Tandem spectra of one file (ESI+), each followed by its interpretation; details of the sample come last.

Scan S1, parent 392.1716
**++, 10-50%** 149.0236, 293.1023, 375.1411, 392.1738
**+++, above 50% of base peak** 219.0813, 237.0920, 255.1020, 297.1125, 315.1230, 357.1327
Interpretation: No annotation. RT 4.1 min.

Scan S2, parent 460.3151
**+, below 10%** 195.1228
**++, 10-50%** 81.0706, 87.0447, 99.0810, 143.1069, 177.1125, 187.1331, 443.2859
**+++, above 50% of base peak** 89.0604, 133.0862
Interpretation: Fragments with one fitting formula: 99.0810 C6H11O+, 89.0604 C4H9O2+, 87.0447 C4H7O2+, 81.0706 C6H9+. Commonly read as 89.0604 (polyethylene glycol unit), though other structures fit. RT 3.4 min.

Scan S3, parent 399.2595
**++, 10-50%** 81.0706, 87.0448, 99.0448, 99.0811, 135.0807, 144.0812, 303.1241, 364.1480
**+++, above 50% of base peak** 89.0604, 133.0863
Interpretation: Fragments with one fitting formula: 144.0812 C10H10N+, 133.0863 C6H13O3+, 99.0811 C6H11O+, 99.0448 C5H7O2+, 89.0604 C4H9O2+, 87.0448 C4H7O2+, 81.0706 C6H9+. Commonly read as 133.0863 (polyethylene glycol unit), 89.0604 (polyethylene glycol unit), though other structures fit. RT 3.4 min.

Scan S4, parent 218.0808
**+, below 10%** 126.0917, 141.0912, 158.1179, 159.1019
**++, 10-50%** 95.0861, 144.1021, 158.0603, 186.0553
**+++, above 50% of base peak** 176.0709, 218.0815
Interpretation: Mass differences fit CH4O to 186.0553, C2H2O to 176.0709, C2H4O2 to 158.0603. Fragments with one fitting formula: 126.0917 C7H12NO+, 95.0861 C7H11+. RT 3.0 min.

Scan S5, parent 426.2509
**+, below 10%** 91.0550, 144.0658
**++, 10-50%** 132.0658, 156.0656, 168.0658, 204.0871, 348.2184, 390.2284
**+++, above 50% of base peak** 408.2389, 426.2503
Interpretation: Fragments with one fitting formula: 144.0658 C6H10NO3+, 132.0658 C5H10NO3+, 91.0550 C7H7+. RT 3.1 min.

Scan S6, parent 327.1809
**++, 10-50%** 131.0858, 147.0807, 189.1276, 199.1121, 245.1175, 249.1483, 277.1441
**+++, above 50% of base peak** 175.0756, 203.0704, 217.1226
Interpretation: Tentative composition C17H27O6+. Another ion of the same compound would help confirm this. Estimated probability 0.82. RT 4.8 min.
Peak assignments: m/z 131.0858 C10H11+ (C7H16O6 lost); m/z 147.0807 C10H11O+ (C7H16O5 lost); m/z 175.0756 C11H11O2+ (C6H16O4 lost); m/z 189.1276 C13H17O+ (C4H10O5 lost); m/z 199.1121 C14H15O+ (C3H12O5 lost); m/z 217.1226 C14H17O2+ (C3H10O4 lost); m/z 245.1175 C15H17O3+ (C2H10O3 lost); m/z 277.1441 C16H21O4+ (CH6O2 lost)

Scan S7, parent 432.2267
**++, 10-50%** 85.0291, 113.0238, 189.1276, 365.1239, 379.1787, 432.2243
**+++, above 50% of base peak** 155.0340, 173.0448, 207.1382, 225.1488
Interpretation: Fragments with one fitting formula: 113.0238 C5H5O3+, 85.0291 C4H5O2+. RT 3.8 min.

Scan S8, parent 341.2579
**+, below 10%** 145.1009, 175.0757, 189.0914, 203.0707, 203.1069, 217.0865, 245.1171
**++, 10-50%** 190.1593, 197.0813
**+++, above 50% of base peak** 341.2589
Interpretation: No annotation. RT 3.5 min.

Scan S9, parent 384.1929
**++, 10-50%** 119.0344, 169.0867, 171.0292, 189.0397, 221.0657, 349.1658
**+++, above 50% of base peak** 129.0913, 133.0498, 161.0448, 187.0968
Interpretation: Fragments with one fitting formula: 129.0913 C7H13O2+. RT 4.1 min.

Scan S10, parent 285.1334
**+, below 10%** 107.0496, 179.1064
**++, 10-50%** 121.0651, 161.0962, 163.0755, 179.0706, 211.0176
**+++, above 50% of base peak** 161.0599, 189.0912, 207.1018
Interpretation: Tentative composition C14H21O6+. Estimated probability 0.90. RT 3.5 min.
Peak assignments: m/z 107.0496 C7H7O+ (C7H14O5 lost); m/z 121.0651 C8H9O+ (C6H12O5 lost); m/z 161.0962 C11H13O+ (C3H8O5 lost); m/z 163.0755 C10H11O2+ (C4H10O4 lost); m/z 179.0706 C10H11O3+ (C4H10O3 lost); m/z 189.0912 C12H13O2+ (C2H8O4 lost); m/z 207.1018 C12H15O3+ (C2H6O3 lost)

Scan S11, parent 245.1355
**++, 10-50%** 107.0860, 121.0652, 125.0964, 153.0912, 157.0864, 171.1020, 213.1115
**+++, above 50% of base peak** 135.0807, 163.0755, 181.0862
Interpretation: Fragments with one fitting formula: 107.0860 C8H11+. RT 4.5 min.

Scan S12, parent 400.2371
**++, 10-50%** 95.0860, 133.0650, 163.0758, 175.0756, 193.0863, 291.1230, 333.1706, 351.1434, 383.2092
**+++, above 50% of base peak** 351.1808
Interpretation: Fragments with one fitting formula: 95.0860 C7H11+. RT 4.8 min.

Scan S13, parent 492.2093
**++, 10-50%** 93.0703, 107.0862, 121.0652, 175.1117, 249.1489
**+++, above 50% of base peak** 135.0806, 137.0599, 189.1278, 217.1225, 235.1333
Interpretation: Formula candidates: C21H34NO12+ (score 0.27, explains 95%). Fragments with one fitting formula: 121.0652 C8H9O+, 107.0862 C8H11+, 93.0703 C7H9+. RT 4.2 min.

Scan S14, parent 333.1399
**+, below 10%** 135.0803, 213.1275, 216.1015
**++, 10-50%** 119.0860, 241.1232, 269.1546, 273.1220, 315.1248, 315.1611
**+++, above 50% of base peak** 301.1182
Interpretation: Reads as metal adduct ion. Estimated probability 0.57. RT 4.0 min.

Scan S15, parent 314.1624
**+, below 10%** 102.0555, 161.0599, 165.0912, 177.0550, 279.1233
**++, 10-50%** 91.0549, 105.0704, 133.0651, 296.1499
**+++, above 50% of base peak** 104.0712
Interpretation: Formula candidates: C14H25N3O3P+ (score 0.14, explains 82%). Fragments with one fitting formula: 105.0704 C8H9+, 104.0712 C4H10NO2+, 102.0555 C4H8NO2+, 91.0549 C7H7+. Commonly read as 91.0549 (benzyl or tropylium), though other structures fit. RT 3.9 min.

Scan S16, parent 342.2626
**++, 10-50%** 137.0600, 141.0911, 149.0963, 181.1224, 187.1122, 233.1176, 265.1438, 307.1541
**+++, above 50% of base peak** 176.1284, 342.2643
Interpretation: Formula candidates: C19H36NO4+ (score 0.31, explains 55%). RT 4.7 min.

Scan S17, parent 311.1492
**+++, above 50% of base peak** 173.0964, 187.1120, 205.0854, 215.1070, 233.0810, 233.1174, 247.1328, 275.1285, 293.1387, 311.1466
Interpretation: C16H23O6+; most likely C16H22O6 as [M+H]+. No structure assigned. This scan alone may not settle the call. Estimated probability 0.90. RT 3.4 min.
Peak assignments: m/z 173.0964 C12H13O+ (C4H10O5 lost); m/z 187.1120 C13H15O+ (C3H8O5 lost); m/z 215.1070 C14H15O2+ (C2H8O4 lost); m/z 233.0810 C13H13O4+ (C3H10O2 lost); m/z 233.1174 C14H17O3+ (C2H6O3 lost); m/z 275.1285 C16H19O4+ (2 H2O lost); m/z 293.1387 C16H21O5+ (H2O lost)

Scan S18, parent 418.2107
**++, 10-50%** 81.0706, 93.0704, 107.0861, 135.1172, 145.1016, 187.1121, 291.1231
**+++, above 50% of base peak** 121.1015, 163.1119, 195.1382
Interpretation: Fragments with one fitting formula: 145.1016 C11H13+, 135.1172 C10H15+, 121.1015 C9H13+, 107.0861 C8H11+, 93.0704 C7H9+, 81.0706 C6H9+. RT 4.2 min.

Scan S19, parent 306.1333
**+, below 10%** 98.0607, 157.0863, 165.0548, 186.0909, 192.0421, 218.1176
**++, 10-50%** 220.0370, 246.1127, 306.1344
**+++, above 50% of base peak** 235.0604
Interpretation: Tentative composition C16H20NO5+. Estimated probability 0.84. RT 4.5 min.
Ranked candidates for C16H19NO5 [M+H]+: COc1c(C=CC(=O)N2CCCC2)cc2c(c1OC)OCO2 0.11; COc1cc(C=CC(=O)N2CCCC2)c(OC)c2c1OCO2 0.04; something else 0.85
Peak assignments: m/z 98.0607 C5H8NO+; m/z 157.0863 C8H13O3+ (C8H7NO2 lost); m/z 218.1176 C13H16NO2+ (C3H4O3 lost); m/z 220.0370 C11H8O5+•; m/z 235.0604 C12H11O5+ (C4H9N lost); m/z 246.1127 C14H16NO3+ (C2H4O2 lost); m/z 306.1344 C16H20NO5+ precursor

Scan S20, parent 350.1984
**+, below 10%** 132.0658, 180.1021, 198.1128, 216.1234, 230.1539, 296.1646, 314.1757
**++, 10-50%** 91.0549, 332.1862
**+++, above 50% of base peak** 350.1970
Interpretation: Fragments with one fitting formula: 132.0658 C5H10NO3+, 91.0549 C7H7+. Commonly read as 91.0549 (benzyl or tropylium), though other structures fit. RT 3.1 min.

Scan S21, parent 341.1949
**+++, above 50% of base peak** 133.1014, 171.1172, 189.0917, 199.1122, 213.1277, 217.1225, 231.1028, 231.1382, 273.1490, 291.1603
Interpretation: Tentative composition C18H29O6+. Another ion of the same compound would help confirm this. Estimated probability 0.78. RT 4.8 min.
Peak assignments: m/z 133.1014 C10H13+; m/z 171.1172 C13H15+ (C5H14O6 lost); m/z 213.1277 C15H17O+ (C3H12O5 lost); m/z 231.1382 C15H19O2+ (C3H10O4 lost); m/z 273.1490 C17H21O3+ (CH8O3 lost); m/z 291.1603 C17H23O4+ (CH6O2 lost)

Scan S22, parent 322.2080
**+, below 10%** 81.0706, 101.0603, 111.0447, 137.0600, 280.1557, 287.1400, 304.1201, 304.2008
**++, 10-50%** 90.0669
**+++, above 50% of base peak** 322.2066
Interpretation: Fragments with one fitting formula: 111.0447 C6H7O2+, 101.0603 C5H9O2+, 81.0706 C6H9+. RT 3.2 min.

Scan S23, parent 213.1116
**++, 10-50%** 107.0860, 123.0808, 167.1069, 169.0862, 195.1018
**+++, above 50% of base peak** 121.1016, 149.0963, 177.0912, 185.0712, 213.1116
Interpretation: C11H17O4+; most likely C11H16O4 as [M+H]+. No structure assigned. Estimated probability 0.72. RT 3.2 min.
Peak assignments: m/z 107.0860 C8H11+ (C3H6O4 lost); m/z 121.1016 C9H13+ (C2H4O4 lost); m/z 123.0808 C8H11O+ (C3H6O3 lost); m/z 149.0963 C10H13O+ (CH2O2 + H2O lost); m/z 167.1069 C10H15O2+ (CH2O2 lost); m/z 169.0862 C9H13O3+ (C2H4O lost); m/z 177.0912 C11H13O2+ (2 H2O lost); m/z 195.1018 C11H15O3+ (H2O lost); m/z 213.1116 C11H17O4+ precursor

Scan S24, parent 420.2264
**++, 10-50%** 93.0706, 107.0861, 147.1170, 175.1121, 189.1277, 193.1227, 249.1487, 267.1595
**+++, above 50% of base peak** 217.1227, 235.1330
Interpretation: Fragments with one fitting formula: 147.1170 C11H15+, 107.0861 C8H11+, 93.0706 C7H9+. RT 4.5 min.

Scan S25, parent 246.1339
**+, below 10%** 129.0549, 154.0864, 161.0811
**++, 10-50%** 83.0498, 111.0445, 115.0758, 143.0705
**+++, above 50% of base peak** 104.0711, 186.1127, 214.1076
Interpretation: C11H20NO5+; most likely C11H19NO5 as [M+H]+. No structure assigned. Estimated probability 0.72. RT 3.5 min.
Peak assignments: m/z 83.0498 C5H7O+ (C6H13NO4 lost); m/z 104.0711 C4H10NO2+ (C7H10O3 lost); m/z 111.0445 C6H7O2+ (C5H13NO3 lost); m/z 115.0758 C6H11O2+ (C5H9NO3 lost); m/z 129.0549 C6H9O3+ (C5H11NO2 lost); m/z 143.0705 C7H11O3+ (C4H9NO2 lost); m/z 154.0864 C8H12NO2+ (C3H8O3 lost); m/z 161.0811 C7H13O4+ (C4H7NO lost); m/z 186.1127 C9H16NO3+ (C2H4O2 lost); m/z 214.1076 C10H16NO4+ (CH4O lost)

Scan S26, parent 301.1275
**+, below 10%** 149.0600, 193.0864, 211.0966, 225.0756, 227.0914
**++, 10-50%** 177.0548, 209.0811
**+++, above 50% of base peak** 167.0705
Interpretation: Tentative composition C14H21O7+. Estimated probability 0.73. RT 3.3 min.
Ranked candidates for C14H20O7 [M+H]+: COc1cc(CCC(=O)OCC(O)CO)cc(OC)c1O (in silico) 0.11; something else 0.89
Peak assignments: m/z 167.0705 C9H11O3+ (C5H10O4 lost); m/z 209.0811 C11H13O4+ (C3H8O3 lost); m/z 211.0966 C11H15O4+ (C3H6O3 lost)

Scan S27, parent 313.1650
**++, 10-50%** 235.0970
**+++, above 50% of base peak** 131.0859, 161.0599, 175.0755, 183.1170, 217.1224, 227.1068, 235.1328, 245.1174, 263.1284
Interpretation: C16H25O6+; most likely C16H24O6 as [M+H]+. No structure assigned. Estimated probability 0.92. RT 3.5 min.
Peak assignments: m/z 131.0859 C10H11+ (C6H14O6 lost); m/z 161.0599 C10H9O2+ (C6H16O4 lost); m/z 183.1170 C14H15+ (C2H10O6 lost); m/z 217.1224 C14H17O2+ (C2H8O4 lost); m/z 227.1068 C15H15O2+ (CH10O4 lost); m/z 235.0970 C13H15O4+ (C3H10O2 lost); m/z 245.1174 C15H17O3+ (CH8O3 lost); m/z 263.1284 C15H19O4+ (CH6O2 lost)

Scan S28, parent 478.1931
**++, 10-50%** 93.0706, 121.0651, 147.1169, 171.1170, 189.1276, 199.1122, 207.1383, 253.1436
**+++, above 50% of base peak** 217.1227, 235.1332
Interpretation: Tentative composition C20H32NO12+. Estimated probability 0.68. RT 3.9 min.
Peak assignments: m/z 93.0706 C7H9+; m/z 121.0651 C8H9O+; m/z 147.1169 C11H15+; m/z 171.1170 C13H15+; m/z 189.1276 C13H17O+; m/z 199.1122 C14H15O+; m/z 207.1383 C13H19O2+; m/z 217.1227 C14H17O2+; m/z 235.1332 C14H19O3+; m/z 253.1436 C14H21O4+

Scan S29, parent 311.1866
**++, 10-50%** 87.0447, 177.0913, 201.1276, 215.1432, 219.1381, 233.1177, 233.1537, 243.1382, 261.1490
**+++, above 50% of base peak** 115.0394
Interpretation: Formula candidates: C17H27O5+ (score 0.73, explains 89%). If C17H27O5+: fragments: 261.1490 C16H21O3+, 243.1382 C16H19O2+, 233.1537 C15H21O2+, 233.1177 C14H17O3+, 219.1381 C14H19O2+, 215.1432 C15H19O+, 201.1276 C14H17O+, 177.0913 C11H13O2+, 115.0394 C5H7O3+, 87.0447 C4H7O2+. RT 3.9 min.

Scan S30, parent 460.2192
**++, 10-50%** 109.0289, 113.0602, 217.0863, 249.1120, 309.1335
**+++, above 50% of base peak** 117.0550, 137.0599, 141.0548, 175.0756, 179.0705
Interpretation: Fragments with one fitting formula: 117.0550 C5H9O3+, 113.0602 C6H9O2+, 109.0289 C6H5O2+. RT 4.2 min.

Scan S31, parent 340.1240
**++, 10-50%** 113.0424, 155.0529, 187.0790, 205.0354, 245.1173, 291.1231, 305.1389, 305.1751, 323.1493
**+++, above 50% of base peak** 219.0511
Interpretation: No annotation. RT 4.5 min.

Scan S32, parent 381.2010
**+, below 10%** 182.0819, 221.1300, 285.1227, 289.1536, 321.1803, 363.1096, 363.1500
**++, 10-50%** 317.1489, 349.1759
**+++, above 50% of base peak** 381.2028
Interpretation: Mass differences fit CH4O to 349.1759. RT 3.1 min.

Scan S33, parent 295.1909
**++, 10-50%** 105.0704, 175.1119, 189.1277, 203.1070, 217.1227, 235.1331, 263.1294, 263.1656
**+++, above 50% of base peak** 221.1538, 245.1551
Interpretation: C17H27O4+; most likely C17H26O4 as [M+H]+. No structure assigned. Estimated probability 0.81. RT 4.4 min.
Peak assignments: m/z 105.0704 C8H9+ (C9H18O4 lost); m/z 175.1119 C12H15O+ (C5H12O3 lost); m/z 189.1277 C13H17O+ (C4H10O3 lost); m/z 217.1227 C14H17O2+ (C3H10O2 lost); m/z 221.1538 C14H21O2+ (C3H6O2 lost); m/z 235.1331 C14H19O3+ (C3H8O lost); m/z 245.1551 C16H21O2+ (CH6O2 lost); m/z 263.1656 C16H23O3+ (CH4O lost)

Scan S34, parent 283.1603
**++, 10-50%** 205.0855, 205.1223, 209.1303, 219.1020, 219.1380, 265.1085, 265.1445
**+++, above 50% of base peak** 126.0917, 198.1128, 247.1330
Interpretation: Fragments with one fitting formula: 126.0917 C7H12NO+. RT 3.1 min.

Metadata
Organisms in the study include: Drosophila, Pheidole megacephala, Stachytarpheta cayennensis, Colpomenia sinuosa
MS platform: Q Exactive
Preparation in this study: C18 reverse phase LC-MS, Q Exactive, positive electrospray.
This injection: latitude and longitude as deposited: 21.63 N, 158.05 W; material: seawater dissolved organic matter; method: C18 reverse phase, positive mode, Q Exactive; extract: methanol (100%)
Study: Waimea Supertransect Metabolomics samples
